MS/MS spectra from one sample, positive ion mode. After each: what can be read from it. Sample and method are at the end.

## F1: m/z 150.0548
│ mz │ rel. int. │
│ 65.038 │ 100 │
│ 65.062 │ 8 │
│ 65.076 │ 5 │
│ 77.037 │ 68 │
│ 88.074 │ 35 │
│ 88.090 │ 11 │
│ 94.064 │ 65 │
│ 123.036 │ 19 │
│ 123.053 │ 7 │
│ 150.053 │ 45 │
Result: Ion formula C8H8NO2+; adduct and structure open. Much of the strong signal is not assigned to this ion. RT = 89 s

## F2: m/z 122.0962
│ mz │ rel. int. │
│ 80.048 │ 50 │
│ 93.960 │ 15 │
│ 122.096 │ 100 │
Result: Ion C8H12N+, likely [M+H]+ of C8H11N; structure open. A better scan would help confirm this. RT = 89 s.
Candidates, with the chance of each: 0.16 1-propylpyridin-1-ium, CCC[n+]1ccccc1 as [M]+ | 0.03 3-propan-2-ylpyridine, CC(C)c1cccnc1 as [M+H]+ | 0.81 none of these
Peaks: 122.096 = precursor | 80.048 = C5H6N+

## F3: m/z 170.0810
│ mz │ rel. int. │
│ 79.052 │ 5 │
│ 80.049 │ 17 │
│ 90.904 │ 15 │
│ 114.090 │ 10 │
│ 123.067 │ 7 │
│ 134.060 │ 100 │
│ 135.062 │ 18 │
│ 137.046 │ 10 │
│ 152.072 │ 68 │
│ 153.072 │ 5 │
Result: Ion C8H12NO3+, likely [M+H]+ of C8H11NO3; structure open. A better scan would help confirm this. RT = 92 s.
Candidates for C8H11NO3 [M+H]+, with the chance of each: 0.44 pyridoxine, Cc1ncc(CO)c(CO)c1O | 0.07 5,6-bis(hydroxymethyl)-2-methylpyridin-3-ol, Cc1nc(CO)c(CO)cc1O | 0.04 2,5-bis(hydroxymethyl)-4-methylpyridin-3-ol, Cc1c(CO)cnc(CO)c1O | 0.03 3,5-bis(hydroxymethyl)-6-methyl-1H-pyridin-2-one, Cc1[nH]c(=O)c(CO)cc1CO | 0.03 [4,5-bis(hydroxymethyl)-3-pyridinyl]methanol, OCc1cncc(CO)c1CO | 0.39 none of these
Peaks: 134.060 = C8H8NO+ | 80.049 = C5H6N+

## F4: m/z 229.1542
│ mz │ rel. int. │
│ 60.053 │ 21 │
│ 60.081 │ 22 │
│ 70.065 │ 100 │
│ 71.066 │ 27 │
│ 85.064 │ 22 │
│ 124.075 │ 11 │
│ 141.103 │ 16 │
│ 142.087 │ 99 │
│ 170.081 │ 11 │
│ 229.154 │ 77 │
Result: [M]+ of C11H21N2O3; best candidate, uncertain: Tmap, CC(C(=O)N1CCCC1C(=O)[O-])[N+](C)(C)C. Class: Carboxylic acids and derivatives. A better scan would help confirm this. RT = 94 s.
Candidates for C11H20N2O3 [M]+, with the chance of each: 0.65 Tmap, CC(C(=O)N1CCCC1C(=O)[O-])[N+](C)(C)C | 0.35 none of these
Peaks: 229.154 = precursor | 170.081 = C8H12NO3+ | 142.087 = C7H12NO2+ | 124.075 = C7H10NO+ | 85.064 = C5H9O+ | 70.065 = C4H8N+ | 60.081 = C3H10N+

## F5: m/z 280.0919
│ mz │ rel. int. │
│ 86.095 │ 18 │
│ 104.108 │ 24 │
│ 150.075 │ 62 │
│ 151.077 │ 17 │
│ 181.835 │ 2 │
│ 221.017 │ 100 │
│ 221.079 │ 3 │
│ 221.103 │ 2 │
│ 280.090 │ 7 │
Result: Ion formula C8H20NNaO6P+; adduct and structure open. RT = 94 s

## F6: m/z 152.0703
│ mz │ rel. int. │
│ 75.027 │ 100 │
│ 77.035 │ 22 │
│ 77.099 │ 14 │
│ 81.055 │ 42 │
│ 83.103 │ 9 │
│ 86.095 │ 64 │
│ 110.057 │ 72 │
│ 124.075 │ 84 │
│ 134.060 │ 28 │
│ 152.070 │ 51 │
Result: Ion C8H10NO2+, likely [M+H]+ of C8H9NO2; structure open. Much of the strong signal is not assigned to this ion. RT = 94 s

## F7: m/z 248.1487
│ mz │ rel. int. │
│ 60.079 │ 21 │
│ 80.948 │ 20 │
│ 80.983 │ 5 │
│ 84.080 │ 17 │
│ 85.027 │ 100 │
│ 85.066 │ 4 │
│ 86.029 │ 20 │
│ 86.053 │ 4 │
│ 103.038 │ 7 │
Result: Tentatively the lipid CAR 4:0;O (C11H21NO5, [M+H]+). A better scan would help confirm this. RT = 94 s.
Peaks: 85.027 = C4H5O2+ | 84.080 = C5H10N+

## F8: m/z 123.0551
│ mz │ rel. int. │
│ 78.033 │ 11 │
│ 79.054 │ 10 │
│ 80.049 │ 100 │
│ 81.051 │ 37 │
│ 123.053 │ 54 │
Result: Mass differences fit HNCO to 80.049, CH3NO to 78.033. Low-mass fragments fit 80.049 C5H6N+, 79.054 C6H7+, 78.033 C5H4N+. Formula: undetermined. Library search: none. RT = 95 s

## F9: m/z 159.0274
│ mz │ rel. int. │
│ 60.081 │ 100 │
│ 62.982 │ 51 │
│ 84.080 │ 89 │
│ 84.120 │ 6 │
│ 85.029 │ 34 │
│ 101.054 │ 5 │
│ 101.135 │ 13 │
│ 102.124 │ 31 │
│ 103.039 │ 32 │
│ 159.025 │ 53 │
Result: Low-mass fragments fit 103.039 C4H7O3+, 85.029 C4H5O2+. Commonly read as 85.029 (the acylcarnitine marker), though other structures fit. Formula: undetermined. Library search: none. RT = 97 s

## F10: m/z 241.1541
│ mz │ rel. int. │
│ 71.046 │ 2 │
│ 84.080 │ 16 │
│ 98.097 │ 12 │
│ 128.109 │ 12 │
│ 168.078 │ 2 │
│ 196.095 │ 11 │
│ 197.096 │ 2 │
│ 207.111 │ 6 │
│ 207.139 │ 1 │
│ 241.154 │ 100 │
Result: Best ion formula, uncertain: C12H21N2O3+. A better scan would help confirm this. RT = 99 s

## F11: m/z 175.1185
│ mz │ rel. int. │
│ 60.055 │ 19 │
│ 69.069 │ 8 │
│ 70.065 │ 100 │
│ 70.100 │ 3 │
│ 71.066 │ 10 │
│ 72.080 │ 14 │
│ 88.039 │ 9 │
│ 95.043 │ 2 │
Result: [M+H]+ of C6H14N4O2, probably Arginine, NC(N)=NCCCC(N)C(=O)O. Class: Carboxylic acids and derivatives. RT = 100 s.
Candidates for C6H14N4O2 [M+H]+, with the chance of each: 0.72 Arginine, NC(N)=NCCCC(N)C(=O)O | 0.28 none of these
Peaks: 88.039 = C3H6NO2+ | 72.080 = C4H10N+ | 70.065 = C4H8N+

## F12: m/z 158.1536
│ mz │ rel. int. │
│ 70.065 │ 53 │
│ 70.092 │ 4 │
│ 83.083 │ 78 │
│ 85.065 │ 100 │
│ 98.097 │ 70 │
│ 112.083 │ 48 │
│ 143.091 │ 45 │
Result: Ion C9H20NO+, likely [M+H]+ of C9H19NO; structure open. RT = 100 s.
Candidates for C9H19NO [M+H]+, with the chance of each: 0.16 5-(diethylamino)pentan-2-one, CCN(CC)CCCC(C)=O | 0.03 1-methyl-2-propylpiperidin-4-ol, CCCC1CC(O)CCN1C (in silico) | 0.81 none of these
Peaks: 98.097 = C6H12N+ | 85.065 = C5H9O+ | 70.065 = C4H8N+

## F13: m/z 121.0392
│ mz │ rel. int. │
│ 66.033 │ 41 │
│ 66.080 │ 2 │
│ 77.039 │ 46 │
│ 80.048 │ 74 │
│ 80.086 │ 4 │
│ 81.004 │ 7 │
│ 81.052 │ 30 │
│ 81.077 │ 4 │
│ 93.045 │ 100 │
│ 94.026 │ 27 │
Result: Ion C6H5N2O+, likely [M+H]+ of C6H4N2O; structure open. RT = 102 s

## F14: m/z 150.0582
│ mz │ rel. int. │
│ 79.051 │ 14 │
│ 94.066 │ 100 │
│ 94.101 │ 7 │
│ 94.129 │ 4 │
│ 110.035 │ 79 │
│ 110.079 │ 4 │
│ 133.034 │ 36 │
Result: Ion formula C5H12NO2S+; adduct and structure open. A better scan would help confirm this. Much of the strong signal is not assigned to this ion. RT = 102 s

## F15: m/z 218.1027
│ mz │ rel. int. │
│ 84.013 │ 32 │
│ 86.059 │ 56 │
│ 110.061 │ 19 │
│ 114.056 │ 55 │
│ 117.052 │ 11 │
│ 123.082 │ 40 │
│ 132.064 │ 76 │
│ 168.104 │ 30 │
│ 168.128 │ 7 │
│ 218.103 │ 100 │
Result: Best ion formula, uncertain: C9H16NO5+. RT = 102 s

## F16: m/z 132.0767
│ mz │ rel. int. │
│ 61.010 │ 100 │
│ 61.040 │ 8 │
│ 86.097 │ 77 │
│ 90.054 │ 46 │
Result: Ion C4H10N3O2+, likely [M+H]+ of C4H9N3O2; structure open. Much of the strong signal is not assigned to this ion. RT = 105 s

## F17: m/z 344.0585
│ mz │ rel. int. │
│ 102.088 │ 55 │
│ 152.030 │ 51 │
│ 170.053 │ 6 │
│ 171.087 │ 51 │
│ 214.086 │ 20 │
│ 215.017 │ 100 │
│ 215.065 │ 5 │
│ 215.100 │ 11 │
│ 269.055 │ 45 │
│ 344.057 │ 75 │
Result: Best ion formula, uncertain: C11H15NNaO10+. A better scan would help confirm this. RT = 107 s

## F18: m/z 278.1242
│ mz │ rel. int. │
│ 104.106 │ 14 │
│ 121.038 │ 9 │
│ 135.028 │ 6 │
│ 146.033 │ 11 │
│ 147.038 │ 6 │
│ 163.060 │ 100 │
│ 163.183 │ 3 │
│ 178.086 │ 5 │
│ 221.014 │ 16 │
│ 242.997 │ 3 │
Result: [M+H]+ of C12H15N5O3, probably Queuine, Nc1nc2[nH]cc(CNC3C=CC(O)C3O)c2c(=O)[nH]1. RT = 108 s.
Candidates for C12H15N5O3 [M+H]+, with the chance of each: 0.75 Queuine, Nc1nc2[nH]cc(CNC3C=CC(O)C3O)c2c(=O)[nH]1 | 0.25 none of these
Peaks: 178.086 = C10H12NO2+ | 163.060 = C7H7N4O+ (piece *Cc1c[nH]c2nc(N)[nH]c(=O)c12)

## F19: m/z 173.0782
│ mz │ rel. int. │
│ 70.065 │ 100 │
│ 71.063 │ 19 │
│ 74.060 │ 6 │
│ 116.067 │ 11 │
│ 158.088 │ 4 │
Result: Low-mass fragments fit 70.065 C4H8N+. Commonly read as 70.065 (proline immonium), though other structures fit. Formula: undetermined. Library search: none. RT = 108 s

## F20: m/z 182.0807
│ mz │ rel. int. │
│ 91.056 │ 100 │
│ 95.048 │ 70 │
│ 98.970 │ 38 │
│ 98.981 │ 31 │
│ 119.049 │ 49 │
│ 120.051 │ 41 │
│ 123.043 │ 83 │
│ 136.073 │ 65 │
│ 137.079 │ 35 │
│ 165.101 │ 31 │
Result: Ion formula C9H12NO3+; adduct and structure open. A better scan would help confirm this. RT = 108 s

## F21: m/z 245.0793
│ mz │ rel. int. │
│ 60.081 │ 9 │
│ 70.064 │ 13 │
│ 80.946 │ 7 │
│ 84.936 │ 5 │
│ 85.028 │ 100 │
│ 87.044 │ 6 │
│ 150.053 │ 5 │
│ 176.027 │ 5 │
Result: Low-mass fragments fit 87.044 C4H7O2+, 85.028 C4H5O2+, 70.064 C4H8N+, 60.081 C3H10N+. Commonly read as 85.028 (the acylcarnitine marker), though other structures fit. Formula: undetermined. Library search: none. RT = 108 s

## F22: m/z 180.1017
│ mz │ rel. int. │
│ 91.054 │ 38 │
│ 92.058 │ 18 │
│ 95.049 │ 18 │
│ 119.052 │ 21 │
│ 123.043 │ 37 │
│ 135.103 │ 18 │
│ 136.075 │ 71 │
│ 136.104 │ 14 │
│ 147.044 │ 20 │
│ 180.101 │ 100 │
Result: Ion C10H14NO2+, likely [M+H]+ of C10H13NO2; structure open. RT = 110 s.
Peaks: 180.101 = precursor | 136.075 = C8H10NO+ | 135.103 = C9H13N+• | 123.043 = C7H7O2+ | 95.049 = C6H7O+ | 91.054 = C7H7+

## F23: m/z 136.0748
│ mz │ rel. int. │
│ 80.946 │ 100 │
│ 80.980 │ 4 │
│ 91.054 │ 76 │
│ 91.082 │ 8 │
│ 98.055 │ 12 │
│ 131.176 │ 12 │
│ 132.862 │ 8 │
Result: Ion formula C8H10NO+; adduct and structure open. A better scan would help confirm this. Much of the strong signal is not assigned to this ion. RT = 111 s

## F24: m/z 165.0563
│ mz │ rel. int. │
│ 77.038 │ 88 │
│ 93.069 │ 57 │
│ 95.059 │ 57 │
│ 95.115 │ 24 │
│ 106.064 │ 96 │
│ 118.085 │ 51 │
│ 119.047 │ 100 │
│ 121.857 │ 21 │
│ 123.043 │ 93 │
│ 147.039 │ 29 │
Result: Formula: undetermined. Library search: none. RT = 111 s

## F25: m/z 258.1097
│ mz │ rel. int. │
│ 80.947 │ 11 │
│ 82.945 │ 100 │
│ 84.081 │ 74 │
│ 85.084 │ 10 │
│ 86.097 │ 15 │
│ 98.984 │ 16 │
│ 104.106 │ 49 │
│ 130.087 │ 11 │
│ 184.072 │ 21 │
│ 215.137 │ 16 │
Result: Ion formula C8H21NO6P+; adduct and structure open. Class: Glycerophospholipids. RT = 111 s.
Peaks: 184.072 = C5H15NO4P+ | 130.087 = C6H12NO2+ | 104.106 = C5H14NO+ | 98.984 = H4O4P+ | 86.097 = C5H12N+ | 84.081 = C5H10N+

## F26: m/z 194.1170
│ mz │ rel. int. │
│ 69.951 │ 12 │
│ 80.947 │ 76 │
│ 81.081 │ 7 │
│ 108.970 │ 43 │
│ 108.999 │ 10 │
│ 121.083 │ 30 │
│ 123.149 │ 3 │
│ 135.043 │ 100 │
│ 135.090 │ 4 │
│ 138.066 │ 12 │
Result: Best ion formula, uncertain: C11H16NO2+. Much of the strong signal is not assigned to this ion. RT = 113 s

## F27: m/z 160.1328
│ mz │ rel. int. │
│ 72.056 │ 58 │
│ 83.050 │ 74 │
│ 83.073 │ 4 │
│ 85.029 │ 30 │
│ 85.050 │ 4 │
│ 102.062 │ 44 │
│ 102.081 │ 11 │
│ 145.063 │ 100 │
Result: Ion formula C8H18NO2+; adduct and structure open. RT = 113 s

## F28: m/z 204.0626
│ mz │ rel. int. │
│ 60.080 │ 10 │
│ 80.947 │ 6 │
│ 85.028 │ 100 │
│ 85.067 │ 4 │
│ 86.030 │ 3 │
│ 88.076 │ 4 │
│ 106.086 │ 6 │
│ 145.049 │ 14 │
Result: Low-mass fragments fit 106.086 C4H12NO2+, 85.028 C4H5O2+. Commonly read as 85.028 (the acylcarnitine marker), though other structures fit. Formula: undetermined. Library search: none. RT = 116 s

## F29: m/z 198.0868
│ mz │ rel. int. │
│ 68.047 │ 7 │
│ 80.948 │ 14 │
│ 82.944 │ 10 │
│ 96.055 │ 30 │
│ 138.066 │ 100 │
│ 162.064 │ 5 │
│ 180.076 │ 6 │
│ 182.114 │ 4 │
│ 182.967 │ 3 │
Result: Ion C8H12N3O3+, likely [M+H]+ of C8H11N3O3; structure open. A better scan would help confirm this. RT = 116 s.
Peaks: 180.076 = C8H10N3O2+ | 138.066 = C6H8N3O+ | 96.055 = C4H6N3+

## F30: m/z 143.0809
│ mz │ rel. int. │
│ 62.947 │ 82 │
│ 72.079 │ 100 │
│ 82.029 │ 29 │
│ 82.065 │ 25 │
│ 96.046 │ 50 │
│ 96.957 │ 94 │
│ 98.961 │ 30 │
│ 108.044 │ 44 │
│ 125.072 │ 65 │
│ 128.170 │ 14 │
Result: Best ion formula, uncertain: C6H11N2O2+. A better scan would help confirm this. Much of the strong signal is not assigned to this ion. RT = 116 s

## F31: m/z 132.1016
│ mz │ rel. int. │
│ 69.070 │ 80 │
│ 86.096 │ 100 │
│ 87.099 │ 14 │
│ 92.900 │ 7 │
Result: [M+H]+ of C6H13NO2; probably Isoleucine, CCC(C)C(N)C(=O)O or a near isomer. Class: Carboxylic acids and derivatives. RT = 118 s.
Candidates for C6H13NO2 [M+H]+, with the chance of each: 0.82 Isoleucine, CCC(C)C(N)C(=O)O | 0.18 none of these
Peaks: 86.096 = C5H12N+ | 69.070 = C5H9+

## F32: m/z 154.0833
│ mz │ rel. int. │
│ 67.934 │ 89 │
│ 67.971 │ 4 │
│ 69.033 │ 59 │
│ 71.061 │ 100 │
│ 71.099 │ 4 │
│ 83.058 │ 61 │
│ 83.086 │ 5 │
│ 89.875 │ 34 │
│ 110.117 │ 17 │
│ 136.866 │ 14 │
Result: Best ion formula, uncertain: C6H13NNaO2+. A better scan would help confirm this. Much of the strong signal is not assigned to this ion. RT = 119 s

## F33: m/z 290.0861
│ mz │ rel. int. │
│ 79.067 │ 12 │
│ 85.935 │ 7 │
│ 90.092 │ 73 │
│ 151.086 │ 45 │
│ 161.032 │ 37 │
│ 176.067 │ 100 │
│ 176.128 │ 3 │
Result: Low-mass fragments fit 90.092 C4H12NO+. Formula: undetermined. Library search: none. RT = 121 s

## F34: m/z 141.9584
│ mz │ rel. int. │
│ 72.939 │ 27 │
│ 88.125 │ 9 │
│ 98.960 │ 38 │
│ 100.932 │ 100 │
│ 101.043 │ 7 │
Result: Likely inorganic or metal-containing ion. RT = 124 s

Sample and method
Organism or sample type: Homo sapiens
MS platform: 6540 Q-TOF LC/MS
Study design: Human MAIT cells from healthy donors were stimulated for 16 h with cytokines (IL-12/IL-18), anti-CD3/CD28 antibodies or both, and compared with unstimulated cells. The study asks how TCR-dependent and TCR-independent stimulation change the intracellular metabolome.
Sample metadata: time: 16 h; treatment: unstimulated control; material: MAIT cells (CD161+ TCR Va7.2+), intracellular extract
Study: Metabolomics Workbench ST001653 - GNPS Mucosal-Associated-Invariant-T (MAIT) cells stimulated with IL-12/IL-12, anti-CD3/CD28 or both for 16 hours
